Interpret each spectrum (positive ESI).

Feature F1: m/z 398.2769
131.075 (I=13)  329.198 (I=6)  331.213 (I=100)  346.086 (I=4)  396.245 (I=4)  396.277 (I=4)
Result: Likely formula C18H36O8 ([M+NH4]+, ion C18H40NO8+). Another ion of the same compound would help confirm this. Observed at 270 s.
Peak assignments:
331.213: C17H31O6+ loss of CH9NO2

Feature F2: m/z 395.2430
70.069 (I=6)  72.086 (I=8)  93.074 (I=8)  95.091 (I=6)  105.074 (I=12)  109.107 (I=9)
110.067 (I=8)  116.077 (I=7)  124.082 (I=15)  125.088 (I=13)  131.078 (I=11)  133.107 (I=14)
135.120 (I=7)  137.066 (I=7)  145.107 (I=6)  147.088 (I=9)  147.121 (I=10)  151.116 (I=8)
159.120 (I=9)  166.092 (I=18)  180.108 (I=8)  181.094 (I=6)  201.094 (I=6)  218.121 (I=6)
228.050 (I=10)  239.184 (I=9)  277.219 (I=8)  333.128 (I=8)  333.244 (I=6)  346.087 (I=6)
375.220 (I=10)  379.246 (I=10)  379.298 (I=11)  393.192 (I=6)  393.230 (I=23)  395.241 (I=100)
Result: Best ion formula, uncertain: C20H36NaO6+. This scan alone may not settle the call. Observed at 275 s.

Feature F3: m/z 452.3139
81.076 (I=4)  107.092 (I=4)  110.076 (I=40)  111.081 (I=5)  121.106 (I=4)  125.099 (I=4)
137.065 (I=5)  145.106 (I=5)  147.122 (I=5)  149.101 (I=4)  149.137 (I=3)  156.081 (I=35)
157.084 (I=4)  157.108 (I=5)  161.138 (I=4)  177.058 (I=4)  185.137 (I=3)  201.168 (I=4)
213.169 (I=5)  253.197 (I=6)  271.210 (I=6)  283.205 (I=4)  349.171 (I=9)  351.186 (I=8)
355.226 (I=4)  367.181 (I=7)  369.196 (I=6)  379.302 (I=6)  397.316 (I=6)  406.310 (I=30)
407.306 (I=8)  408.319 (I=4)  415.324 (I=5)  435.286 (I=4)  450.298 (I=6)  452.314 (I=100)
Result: Best ion formula, uncertain: C24H42N3O5+. Observed at 278 s.

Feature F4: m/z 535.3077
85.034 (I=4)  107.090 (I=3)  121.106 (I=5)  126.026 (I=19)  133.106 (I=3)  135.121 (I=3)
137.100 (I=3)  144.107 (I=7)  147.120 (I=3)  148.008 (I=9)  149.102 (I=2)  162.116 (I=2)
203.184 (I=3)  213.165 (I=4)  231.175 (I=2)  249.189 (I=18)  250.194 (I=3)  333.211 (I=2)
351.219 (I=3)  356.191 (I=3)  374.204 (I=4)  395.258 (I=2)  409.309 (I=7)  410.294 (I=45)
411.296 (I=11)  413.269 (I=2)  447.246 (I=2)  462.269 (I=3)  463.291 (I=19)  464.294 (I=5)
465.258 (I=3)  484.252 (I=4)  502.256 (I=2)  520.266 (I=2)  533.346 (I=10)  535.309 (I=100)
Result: Best ion formula, uncertain: C25H47N2O8S+. Observed at 279 s.
Candidates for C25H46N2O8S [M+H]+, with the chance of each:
0.22 C[N+](C)(C)CC(CC(=O)[O-])OC(=O)CCCCCCCC=CCCCCCC(=O)NCCS(=O)(=O)O (in silico)
0.78 something else
Peak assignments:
133.106: C7H17S+
147.120: C8H19S+
148.008: C4H6NO3S+
149.102: C7H17OS+
203.184: C12H27S+
213.165: C16H21+
231.175: C16H23O+
249.189: C13H29O2S+
333.211: C17H33O4S+
356.191: C18H30NO4S+
374.204: C18H32NO5S+
447.246: C22H39O7S+ loss of C3H8N2O
535.309: precursor

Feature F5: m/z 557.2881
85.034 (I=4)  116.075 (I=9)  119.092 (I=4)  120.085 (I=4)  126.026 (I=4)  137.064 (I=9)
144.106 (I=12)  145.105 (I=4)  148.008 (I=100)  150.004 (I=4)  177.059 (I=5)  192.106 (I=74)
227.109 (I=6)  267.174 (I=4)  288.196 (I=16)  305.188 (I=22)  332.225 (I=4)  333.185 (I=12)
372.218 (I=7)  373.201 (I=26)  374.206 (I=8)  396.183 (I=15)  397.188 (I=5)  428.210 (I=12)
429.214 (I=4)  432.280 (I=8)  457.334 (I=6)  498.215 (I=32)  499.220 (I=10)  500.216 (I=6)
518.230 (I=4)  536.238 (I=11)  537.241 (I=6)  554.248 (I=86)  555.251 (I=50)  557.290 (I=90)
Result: Likely formula C25H46N2O8S ([M+Na]+, ion C25H46N2NaO8S+). Another ion of the same compound would help confirm this. Observed at 279 s.
Peak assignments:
137.064: C5H13O2S+
148.008: C4H6NO3S+
177.059: C7H13O3S+
192.106: C8H18NO2S+
396.183: C18H31NNaO5S+
457.334: C24H45N2O6+ loss of CHNaO2S
498.215: C22H37NNaO8S+ loss of C3H9N
557.290: precursor

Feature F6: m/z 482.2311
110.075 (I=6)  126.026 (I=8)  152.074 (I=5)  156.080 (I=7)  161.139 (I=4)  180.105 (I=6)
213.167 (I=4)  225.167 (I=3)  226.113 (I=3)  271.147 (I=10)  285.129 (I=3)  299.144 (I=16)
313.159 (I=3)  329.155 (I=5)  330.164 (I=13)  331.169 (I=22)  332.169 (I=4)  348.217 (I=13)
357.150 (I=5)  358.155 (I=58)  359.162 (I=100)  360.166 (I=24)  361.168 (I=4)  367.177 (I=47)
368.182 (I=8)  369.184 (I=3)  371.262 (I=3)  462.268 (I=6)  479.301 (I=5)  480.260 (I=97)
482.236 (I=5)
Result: Likely formula C26H31N3O6 ([M+H]+, ion C26H32N3O6+). This scan alone may not settle the call. Observed at 280 s.
Peak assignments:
271.147: C16H19N2O2+
330.164: C21H20N3O+
359.162: C19H23N2O5+
482.236: precursor

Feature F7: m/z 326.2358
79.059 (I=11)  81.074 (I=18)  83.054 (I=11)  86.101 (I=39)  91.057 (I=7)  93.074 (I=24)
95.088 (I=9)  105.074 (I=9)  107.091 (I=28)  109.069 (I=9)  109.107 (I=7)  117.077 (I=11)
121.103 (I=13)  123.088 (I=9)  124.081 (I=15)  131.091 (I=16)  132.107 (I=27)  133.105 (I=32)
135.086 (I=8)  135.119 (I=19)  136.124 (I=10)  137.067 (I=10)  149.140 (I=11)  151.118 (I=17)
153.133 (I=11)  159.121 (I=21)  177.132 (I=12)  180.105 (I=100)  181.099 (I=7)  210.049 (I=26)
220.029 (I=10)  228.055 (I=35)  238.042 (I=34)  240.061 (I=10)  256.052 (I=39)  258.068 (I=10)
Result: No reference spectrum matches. No confident formula. Observed at 280 s.

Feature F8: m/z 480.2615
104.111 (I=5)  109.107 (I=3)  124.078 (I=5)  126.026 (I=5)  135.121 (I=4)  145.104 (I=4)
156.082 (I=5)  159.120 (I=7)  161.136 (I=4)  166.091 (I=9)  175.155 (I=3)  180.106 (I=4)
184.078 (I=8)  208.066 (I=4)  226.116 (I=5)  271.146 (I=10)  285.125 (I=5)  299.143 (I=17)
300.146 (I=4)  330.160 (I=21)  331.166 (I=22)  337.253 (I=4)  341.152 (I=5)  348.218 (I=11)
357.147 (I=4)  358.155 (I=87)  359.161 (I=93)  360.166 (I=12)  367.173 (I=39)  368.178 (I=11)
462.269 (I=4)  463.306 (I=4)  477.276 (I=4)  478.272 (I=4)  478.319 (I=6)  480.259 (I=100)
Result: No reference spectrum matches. No confident formula. Losses from the precursor: C5H8O4 to 348.218. Observed at 281 s.

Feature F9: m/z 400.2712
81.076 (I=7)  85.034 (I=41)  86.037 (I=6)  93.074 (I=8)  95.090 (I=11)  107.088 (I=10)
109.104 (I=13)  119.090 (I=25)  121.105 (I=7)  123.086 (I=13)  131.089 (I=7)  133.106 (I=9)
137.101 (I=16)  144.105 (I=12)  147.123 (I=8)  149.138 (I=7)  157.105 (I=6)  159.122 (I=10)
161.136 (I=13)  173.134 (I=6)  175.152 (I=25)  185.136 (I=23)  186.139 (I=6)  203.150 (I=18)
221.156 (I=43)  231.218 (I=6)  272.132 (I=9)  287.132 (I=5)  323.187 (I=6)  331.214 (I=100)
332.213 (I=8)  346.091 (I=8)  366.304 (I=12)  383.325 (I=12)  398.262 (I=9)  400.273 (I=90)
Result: Ion formula C21H38NO6+; adduct and structure open. Observed at 283 s.

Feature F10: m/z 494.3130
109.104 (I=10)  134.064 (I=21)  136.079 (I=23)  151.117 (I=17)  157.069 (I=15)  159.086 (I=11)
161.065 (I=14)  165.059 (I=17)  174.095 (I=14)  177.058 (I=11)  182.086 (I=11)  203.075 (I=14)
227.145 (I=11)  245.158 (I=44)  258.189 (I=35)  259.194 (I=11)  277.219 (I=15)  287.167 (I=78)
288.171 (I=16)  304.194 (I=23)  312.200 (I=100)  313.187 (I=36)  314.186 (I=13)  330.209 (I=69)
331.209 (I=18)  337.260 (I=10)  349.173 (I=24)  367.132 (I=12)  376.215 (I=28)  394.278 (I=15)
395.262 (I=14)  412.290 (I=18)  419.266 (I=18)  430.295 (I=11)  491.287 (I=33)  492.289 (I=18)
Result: Best ion formula, uncertain: C27H44NO7+. This spectrum alone may not be enough to confirm it. Observed at 284 s.

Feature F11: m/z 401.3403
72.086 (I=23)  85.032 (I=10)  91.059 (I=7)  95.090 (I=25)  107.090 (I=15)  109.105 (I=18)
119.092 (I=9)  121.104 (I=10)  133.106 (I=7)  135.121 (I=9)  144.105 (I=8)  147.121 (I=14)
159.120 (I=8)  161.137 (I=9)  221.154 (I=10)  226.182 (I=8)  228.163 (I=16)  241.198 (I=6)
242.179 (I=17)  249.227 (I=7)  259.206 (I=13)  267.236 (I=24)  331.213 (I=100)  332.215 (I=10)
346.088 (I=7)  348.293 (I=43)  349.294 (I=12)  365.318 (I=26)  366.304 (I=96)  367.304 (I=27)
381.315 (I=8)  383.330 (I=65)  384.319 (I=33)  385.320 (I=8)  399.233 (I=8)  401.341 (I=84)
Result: Likely formula C22H44N2O4 ([M+H]+, ion C22H45N2O4+). Observed at 286 s.

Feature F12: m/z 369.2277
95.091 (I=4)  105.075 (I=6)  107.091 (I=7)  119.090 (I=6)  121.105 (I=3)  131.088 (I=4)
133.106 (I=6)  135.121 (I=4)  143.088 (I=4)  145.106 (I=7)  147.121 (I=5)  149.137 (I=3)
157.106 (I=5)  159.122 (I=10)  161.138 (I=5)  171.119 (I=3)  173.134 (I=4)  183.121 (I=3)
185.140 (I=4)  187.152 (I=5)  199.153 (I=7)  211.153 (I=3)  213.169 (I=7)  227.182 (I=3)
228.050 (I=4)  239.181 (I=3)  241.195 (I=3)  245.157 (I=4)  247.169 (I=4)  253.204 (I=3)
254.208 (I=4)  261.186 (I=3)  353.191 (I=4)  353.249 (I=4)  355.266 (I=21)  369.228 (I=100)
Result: Ion formula C18H34NaO6+; adduct and structure open. Another ion of the same compound would help confirm this. Observed at 287 s.

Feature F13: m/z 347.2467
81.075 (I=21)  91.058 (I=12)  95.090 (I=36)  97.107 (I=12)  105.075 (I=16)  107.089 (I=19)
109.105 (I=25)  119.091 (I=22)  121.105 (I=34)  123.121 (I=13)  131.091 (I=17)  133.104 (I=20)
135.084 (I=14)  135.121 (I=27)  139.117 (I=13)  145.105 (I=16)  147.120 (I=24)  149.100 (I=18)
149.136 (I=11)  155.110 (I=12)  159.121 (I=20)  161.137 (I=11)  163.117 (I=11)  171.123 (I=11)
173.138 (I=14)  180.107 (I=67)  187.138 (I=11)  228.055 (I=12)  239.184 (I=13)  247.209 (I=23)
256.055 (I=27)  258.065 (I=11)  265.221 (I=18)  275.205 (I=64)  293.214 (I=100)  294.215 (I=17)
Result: Likely formula C18H34O6 ([M+H]+, ion C18H35O6+). Much of the strong signal is not assigned to this ion. Observed at 288 s.

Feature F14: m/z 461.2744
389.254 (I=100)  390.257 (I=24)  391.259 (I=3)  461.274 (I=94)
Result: Likely formula C21H42O9 ([M+Na]+, ion C21H42NaO9+). Observed at 289 s.
Candidates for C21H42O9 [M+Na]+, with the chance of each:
0.24 CC(O)COC(C)COC(C)COC(C)COC(C)COC(C)COCCC(=O)O
0.11 CC(O)COC(C)COC(C)COC(C)COC(C)COC(C)COC(C)C(=O)O (in silico)
0.65 something else

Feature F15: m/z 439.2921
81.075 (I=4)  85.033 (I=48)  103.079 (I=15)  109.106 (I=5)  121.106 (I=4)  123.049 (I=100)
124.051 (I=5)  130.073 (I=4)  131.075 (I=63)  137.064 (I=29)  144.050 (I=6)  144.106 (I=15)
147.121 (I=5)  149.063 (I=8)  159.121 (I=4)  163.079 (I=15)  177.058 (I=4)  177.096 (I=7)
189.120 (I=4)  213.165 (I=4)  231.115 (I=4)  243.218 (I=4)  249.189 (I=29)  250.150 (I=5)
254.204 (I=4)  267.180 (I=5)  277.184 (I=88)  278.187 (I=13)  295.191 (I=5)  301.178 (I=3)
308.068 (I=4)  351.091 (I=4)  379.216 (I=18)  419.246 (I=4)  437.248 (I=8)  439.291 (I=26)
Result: Best ion formula, uncertain: C21H43O9+. Another ion of the same compound would help confirm this. Much of the strong signal is not assigned to this ion. Observed at 289 s.

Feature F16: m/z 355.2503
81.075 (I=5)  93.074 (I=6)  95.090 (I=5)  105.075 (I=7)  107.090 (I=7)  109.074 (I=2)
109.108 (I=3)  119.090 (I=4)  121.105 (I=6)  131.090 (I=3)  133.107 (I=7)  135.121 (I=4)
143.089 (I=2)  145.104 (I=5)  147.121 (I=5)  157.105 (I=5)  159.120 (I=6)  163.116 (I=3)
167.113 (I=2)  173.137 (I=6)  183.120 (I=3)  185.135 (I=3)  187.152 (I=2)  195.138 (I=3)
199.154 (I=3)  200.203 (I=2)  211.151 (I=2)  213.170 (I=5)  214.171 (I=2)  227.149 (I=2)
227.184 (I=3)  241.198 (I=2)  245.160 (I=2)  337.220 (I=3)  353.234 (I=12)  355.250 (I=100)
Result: Best ion formula, uncertain: C20H35O5+. Observed at 292 s.

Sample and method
Organism: Mus musculus
MS platform: impact
Preparation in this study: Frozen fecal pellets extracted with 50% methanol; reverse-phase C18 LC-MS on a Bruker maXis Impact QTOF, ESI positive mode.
Treatment: uninfected control
Material: feces
Extract: 50% methanol
Latitude and longitude as deposited: 32.84 N, 117.26 W
Health: healthy
Method: LC-MS C18 positive ESI, maXis Impact
Infection phase: post
Time: day 21 post-infection
